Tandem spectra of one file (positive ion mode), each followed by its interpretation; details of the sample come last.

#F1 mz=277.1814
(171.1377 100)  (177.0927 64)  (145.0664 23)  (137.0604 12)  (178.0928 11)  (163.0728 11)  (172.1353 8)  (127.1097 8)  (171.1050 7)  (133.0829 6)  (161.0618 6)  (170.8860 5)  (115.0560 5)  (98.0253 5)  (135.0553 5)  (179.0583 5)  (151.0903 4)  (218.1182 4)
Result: Likely 6-Gingerol, CCCCCC(O)CC(=O)CCc1ccc(O)c(OC)c1 (C17H26O4, [M+H-H2O]+). Likely class: Phenols. A better scan would help confirm this. Retention 3.5 min.
Fragment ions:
137.0604 C8H9O2+
171.1377 C10H19O2+
Ranked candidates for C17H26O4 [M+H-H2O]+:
6-Gingerol, CCCCCC(O)CC(=O)CCc1ccc(O)c(OC)c1 0.71
other 0.29

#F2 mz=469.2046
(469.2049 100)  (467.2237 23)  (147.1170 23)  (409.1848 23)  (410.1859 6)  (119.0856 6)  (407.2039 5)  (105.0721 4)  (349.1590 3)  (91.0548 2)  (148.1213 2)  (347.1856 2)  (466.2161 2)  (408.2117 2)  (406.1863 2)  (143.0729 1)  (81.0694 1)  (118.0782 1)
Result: Tentative composition C21H34NaO10+. Another ion of the same compound would help confirm this. Retention 3.5 min.
Fragment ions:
81.0694 C6H9+
91.0548 C7H7+
119.0856 C9H11+
147.1170 C11H15+
347.1856 C20H27O5+
407.2039 C20H32NaO7+
409.1848 C19H30NaO8+
469.2049 C21H34NaO10+ precursor

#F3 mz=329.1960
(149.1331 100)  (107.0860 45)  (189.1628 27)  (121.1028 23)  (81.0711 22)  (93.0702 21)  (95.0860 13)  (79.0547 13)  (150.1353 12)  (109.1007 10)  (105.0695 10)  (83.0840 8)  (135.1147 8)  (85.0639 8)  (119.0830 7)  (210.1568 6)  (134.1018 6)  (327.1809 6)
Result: Likely formula C17H28O6 ([M+H]+, ion C17H29O6+). Likely class: Carboxylic acids and derivatives. Retention 3.8 min.
Fragment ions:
79.0547 C6H7+
85.0639 C5H9O+
93.0702 C7H9+
95.0860 C7H11+
105.0695 C8H9+
107.0860 C8H11+
109.1007 C8H13+
149.1331 C11H17+
189.1628 C14H21+

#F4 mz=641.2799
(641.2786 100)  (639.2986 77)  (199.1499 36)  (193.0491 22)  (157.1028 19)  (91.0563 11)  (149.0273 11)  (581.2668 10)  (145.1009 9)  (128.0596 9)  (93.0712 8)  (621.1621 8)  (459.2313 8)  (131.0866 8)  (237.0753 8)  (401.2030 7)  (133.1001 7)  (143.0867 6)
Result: By mass alone: 145.1009 C11H13+, 143.0867 C11H11+, 131.0866 C10H11+. Retention 3.9 min.

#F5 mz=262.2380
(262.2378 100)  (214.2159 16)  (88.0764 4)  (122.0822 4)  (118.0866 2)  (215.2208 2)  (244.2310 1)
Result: Likely formula C14H31NO3 ([M+H]+, ion C14H32NO3+). Retention 3.5 min.
Fragment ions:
88.0764 C4H10NO+
118.0866 C5H12NO2+
122.0822 C4H12NO3+
214.2159 C13H28NO+
262.2378 C14H32NO3+ precursor
Ranked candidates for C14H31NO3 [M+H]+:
N,N-bis(2-hydroxyethyl)decan-1-amine oxide, CCCCCCCCCC[N+]([O-])(CCO)CCO 0.35
other 0.65

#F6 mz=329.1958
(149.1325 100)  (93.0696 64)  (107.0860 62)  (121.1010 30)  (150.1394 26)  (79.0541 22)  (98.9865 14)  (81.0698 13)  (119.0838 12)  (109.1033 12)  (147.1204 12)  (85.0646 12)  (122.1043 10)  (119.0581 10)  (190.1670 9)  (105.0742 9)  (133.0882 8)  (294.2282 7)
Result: Likely formula C17H28O6 ([M+H]+, ion C17H29O6+). A better scan would help confirm this. Retention 3.7 min.
Fragment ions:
79.0541 C6H7+
81.0698 C6H9+
85.0646 C5H9O+
93.0696 C7H9+
107.0860 C8H11+
121.1010 C9H13+
149.1325 C11H17+

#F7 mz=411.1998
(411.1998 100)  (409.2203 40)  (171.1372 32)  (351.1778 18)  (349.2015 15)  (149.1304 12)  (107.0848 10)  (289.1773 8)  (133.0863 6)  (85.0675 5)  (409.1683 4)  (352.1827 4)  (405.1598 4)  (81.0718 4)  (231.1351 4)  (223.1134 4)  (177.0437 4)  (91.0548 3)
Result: Likely formula C19H32O8 ([M+Na]+, ion C19H32NaO8+). Likely class: Carboxylic acids and derivatives. A better scan would help confirm this. Retention 3.8 min.
Fragment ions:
91.0548 C7H7+
107.0848 C8H11+
133.0863 C6H13O3+
171.1372 C10H19O2+
231.1351 C13H20NaO2+
289.1773 C16H26NaO3+
351.1778 C17H28NaO6+
411.1998 C19H32NaO8+ precursor

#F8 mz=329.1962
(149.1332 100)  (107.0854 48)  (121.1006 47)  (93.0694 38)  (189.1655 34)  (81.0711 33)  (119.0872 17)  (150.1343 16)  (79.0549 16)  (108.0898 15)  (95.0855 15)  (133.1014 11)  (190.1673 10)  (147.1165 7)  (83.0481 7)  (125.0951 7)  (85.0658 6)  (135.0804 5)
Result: Likely formula C17H28O6 ([M+H]+, ion C17H29O6+). Likely class: Carboxylic acids and derivatives. Retention 3.8 min.
Fragment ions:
79.0549 C6H7+
85.0658 C5H9O+
93.0694 C7H9+
95.0855 C7H11+
107.0854 C8H11+
121.1006 C9H13+
133.1014 C10H13+
135.0804 C9H11O+
147.1165 C11H15+
149.1332 C11H17+

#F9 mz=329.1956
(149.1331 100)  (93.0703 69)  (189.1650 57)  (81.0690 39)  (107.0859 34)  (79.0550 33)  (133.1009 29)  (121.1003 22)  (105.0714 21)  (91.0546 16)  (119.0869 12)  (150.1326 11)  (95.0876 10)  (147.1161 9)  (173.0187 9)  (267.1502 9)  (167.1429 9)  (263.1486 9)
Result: Likely formula C17H28O6 ([M+H]+, ion C17H29O6+). Retention 3.8 min.
Fragment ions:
79.0550 C6H7+
81.0690 C6H9+
91.0546 C7H7+
93.0703 C7H9+
107.0859 C8H11+
121.1003 C9H13+
133.1009 C10H13+
147.1161 C11H15+
149.1331 C11H17+
167.1429 C11H19O+
189.1650 C14H21+
263.1486 C12H23O6+

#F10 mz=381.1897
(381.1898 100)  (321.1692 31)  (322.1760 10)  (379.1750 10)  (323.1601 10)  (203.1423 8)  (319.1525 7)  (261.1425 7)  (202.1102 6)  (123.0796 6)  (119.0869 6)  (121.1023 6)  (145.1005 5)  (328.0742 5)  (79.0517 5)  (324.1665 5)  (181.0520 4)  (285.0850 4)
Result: Tentative composition C18H30NaO7+. A better scan would help confirm this. Retention 3.5 min.
Fragment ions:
121.1023 C9H13+
123.0796 C8H11O+
145.1005 C11H13+
203.1423 C14H19O+
381.1898 C18H30NaO7+ precursor

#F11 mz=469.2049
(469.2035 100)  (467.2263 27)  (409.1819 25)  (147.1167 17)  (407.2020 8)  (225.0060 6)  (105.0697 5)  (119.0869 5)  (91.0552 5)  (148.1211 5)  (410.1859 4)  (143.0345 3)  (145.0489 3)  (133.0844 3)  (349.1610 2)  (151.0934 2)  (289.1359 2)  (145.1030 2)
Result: Tentative composition C21H34NaO10+. Another ion of the same compound would help confirm this. Retention 3.5 min.
Fragment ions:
91.0552 C7H7+
105.0697 C8H9+
143.0345 C6H7O4+
145.0489 C6H9O4+
147.1167 C11H15+
349.1610 C17H26NaO6+
407.2020 C20H32NaO7+
409.1819 C19H30NaO8+
469.2035 C21H34NaO10+ precursor

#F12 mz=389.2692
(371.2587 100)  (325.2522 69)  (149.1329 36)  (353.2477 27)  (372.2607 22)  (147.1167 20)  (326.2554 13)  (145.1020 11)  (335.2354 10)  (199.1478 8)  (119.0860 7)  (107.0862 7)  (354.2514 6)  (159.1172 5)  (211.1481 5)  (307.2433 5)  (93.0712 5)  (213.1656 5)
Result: [M+H]+ of C24H36O4; a weak lead is 3,12-Diketocholanic acid, CC(CCC(=O)O)C1CCC2C3CCC4CC(=O)CCC4(C)C3CC(=O)C12C or something close to it. Likely class: Steroids and steroid derivatives. Retention 3.8 min.
Fragment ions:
107.0862 C8H11+
119.0860 C9H11+
145.1020 C11H13+
147.1167 C11H15+
149.1329 C11H17+
159.1172 C12H15+
199.1478 C15H19+
211.1481 C16H19+
307.2433 C23H31+
325.2522 C23H33O+
335.2354 C24H31O+
353.2477 C24H33O2+
371.2587 C24H35O3+
Ranked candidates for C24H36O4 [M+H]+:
3,12-Diketocholanic acid, CC(CCC(=O)O)C1CCC2C3CCC4CC(=O)CCC4(C)C3CC(=O)C12C 0.32
7,12-Dioxo-5beta-cholan-24-oic acid, CC(CCC(=O)O)C1CCC2C3C(=O)CC4CCCCC4(C)C3CC(=O)C12C 0.05
other 0.63

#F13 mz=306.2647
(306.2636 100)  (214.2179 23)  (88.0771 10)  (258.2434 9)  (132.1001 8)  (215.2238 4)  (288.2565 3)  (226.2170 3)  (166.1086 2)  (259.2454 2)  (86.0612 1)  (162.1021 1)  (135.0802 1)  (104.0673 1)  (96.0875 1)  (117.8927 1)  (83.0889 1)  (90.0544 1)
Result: Likely formula C16H35NO4 ([M+H]+, ion C16H36NO4+). A better scan would help confirm this. Retention 3.5 min.
Fragment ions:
135.0802 C9H11O+
166.1086 C6H16NO4+
214.2179 C13H28NO+
226.2170 C14H28NO+
258.2434 C15H32NO2+
306.2636 C16H36NO4+ precursor

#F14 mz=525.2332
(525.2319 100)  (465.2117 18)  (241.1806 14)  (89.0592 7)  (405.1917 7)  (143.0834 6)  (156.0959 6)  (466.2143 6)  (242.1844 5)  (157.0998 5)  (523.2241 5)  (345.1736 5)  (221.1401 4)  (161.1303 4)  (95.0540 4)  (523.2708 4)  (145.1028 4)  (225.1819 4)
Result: Tentative composition C24H38NaO11+. A better scan would help confirm this. Retention 3.5 min.
Fragment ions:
89.0592 C4H9O2+
225.1819 C12H26NaO2+
241.1806 C14H25O3+
345.1736 C13H29O10+
405.1917 C22H29O7+
525.2319 C24H38NaO11+ precursor

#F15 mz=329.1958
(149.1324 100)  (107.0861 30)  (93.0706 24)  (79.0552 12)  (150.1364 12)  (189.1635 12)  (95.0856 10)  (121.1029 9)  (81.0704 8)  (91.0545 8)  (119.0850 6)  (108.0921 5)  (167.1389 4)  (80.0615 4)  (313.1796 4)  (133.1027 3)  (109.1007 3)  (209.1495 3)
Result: Likely formula C17H28O6 ([M+H]+, ion C17H29O6+). Likely class: Carboxylic acids and derivatives. Retention 3.8 min.
Fragment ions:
79.0552 C6H7+
81.0704 C6H9+
91.0545 C7H7+
93.0706 C7H9+
95.0856 C7H11+
107.0861 C8H11+
119.0850 C9H11+
149.1324 C11H17+
189.1635 C14H21+

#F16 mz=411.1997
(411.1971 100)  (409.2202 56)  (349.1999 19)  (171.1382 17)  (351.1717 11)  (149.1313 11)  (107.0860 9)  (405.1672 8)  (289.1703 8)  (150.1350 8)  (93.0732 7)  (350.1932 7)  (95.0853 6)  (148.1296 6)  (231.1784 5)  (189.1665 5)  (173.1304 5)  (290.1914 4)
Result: Composition C19H32NaO8+; not identified further. A better scan would help confirm this. Retention 3.8 min.

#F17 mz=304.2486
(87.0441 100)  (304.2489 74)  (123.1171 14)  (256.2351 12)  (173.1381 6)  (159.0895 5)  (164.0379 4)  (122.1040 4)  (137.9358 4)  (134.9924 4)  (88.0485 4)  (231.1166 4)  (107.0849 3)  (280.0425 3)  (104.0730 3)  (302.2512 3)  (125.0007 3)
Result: By mass alone: 87.0441 C4H7O2+. Candidate ion formulas, none certain: C16H34NO4+ (score 0.43, explains 42%). Retention 3.8 min.

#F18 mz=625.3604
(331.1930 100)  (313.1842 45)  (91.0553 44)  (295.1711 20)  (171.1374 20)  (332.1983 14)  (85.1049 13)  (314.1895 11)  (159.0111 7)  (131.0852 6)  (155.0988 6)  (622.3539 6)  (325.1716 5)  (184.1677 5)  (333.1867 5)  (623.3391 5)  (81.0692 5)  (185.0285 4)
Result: Tentative composition C34H57O6S2+. Likely class: Benzene and substituted derivatives. Retention 3.8 min.
Fragment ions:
81.0692 C6H9+
91.0553 C7H7+
131.0852 C10H11+
159.0111 C6H7O3S+
171.1374 C10H19O2+
313.1842 C17H29O3S+
331.1930 C17H31O4S+
Ranked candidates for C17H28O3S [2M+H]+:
4-undecylbenzenesulfonic acid, CCCCCCCCCCCc1ccc(S(=O)(=O)O)cc1 0.30
other 0.70

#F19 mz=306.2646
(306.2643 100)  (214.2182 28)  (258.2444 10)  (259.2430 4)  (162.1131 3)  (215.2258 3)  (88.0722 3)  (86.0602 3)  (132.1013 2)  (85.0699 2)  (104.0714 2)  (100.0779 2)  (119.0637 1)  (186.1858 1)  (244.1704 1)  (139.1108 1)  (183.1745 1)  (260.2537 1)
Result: Tentative composition C16H36NO4+. A better scan would help confirm this. Retention 3.5 min.

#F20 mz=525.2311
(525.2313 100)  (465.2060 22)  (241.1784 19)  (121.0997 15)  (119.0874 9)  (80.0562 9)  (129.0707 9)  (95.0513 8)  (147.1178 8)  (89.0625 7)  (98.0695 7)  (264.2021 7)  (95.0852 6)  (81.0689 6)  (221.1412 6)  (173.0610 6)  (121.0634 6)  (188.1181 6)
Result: Tentative composition C24H38NaO11+. A better scan would help confirm this. Retention 3.5 min.

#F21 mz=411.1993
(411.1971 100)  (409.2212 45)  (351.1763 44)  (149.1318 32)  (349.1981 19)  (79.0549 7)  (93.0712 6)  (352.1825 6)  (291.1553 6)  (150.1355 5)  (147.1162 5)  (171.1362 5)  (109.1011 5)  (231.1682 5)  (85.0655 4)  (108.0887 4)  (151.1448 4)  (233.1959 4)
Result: Likely formula C19H32O8 ([M+Na]+, ion C19H32NaO8+). Likely class: Carboxylic acids and derivatives. Retention 3.8 min.
Fragment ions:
79.0549 C6H7+
85.0655 C5H9O+
109.1011 C8H13+
147.1162 C11H15+
149.1318 C11H17+
291.1553 C15H24NaO4+
349.1981 C18H30NaO5+
351.1763 C17H28NaO6+
411.1971 C19H32NaO8+ precursor

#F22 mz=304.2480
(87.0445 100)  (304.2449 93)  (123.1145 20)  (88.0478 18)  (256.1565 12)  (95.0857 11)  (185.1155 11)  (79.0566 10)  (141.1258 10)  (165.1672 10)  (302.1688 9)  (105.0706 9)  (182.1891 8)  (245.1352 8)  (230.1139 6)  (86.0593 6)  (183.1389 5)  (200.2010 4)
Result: By mass alone: 95.0857 C7H11+, 87.0445 C4H7O2+, 86.0593 C4H8NO+. Candidate ion formulas, none certain: C16H34NO4+ (score 0.21, explains 35%). Retention 3.9 min.

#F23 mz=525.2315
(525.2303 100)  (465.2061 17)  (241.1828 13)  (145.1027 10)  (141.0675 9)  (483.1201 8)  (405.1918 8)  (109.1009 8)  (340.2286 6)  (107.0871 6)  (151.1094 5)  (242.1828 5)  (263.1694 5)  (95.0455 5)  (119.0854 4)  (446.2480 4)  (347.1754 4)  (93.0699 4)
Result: Tentative composition C24H38NaO11+. A better scan would help confirm this. Retention 3.5 min.

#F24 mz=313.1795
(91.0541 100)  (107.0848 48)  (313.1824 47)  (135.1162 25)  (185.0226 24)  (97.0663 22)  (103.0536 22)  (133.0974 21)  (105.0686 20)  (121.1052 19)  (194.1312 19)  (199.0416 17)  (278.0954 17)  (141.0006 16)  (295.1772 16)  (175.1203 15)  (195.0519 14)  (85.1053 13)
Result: Likely formula C20H24O3 ([M+H]+, ion C20H25O3+). Retention 3.8 min.

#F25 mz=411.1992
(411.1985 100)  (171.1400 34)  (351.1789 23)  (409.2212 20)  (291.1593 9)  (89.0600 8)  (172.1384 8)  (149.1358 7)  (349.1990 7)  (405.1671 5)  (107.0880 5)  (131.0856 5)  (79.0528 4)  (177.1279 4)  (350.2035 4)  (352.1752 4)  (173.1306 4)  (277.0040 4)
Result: Tentative composition C19H32NaO8+. Retention 3.8 min.

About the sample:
Sample origin: Homo sapiens
Acquired on: maXis
Material: feces (swab extract)
Extract: 90% ethanol
Dataset: AMG 500 09202016
MassIVE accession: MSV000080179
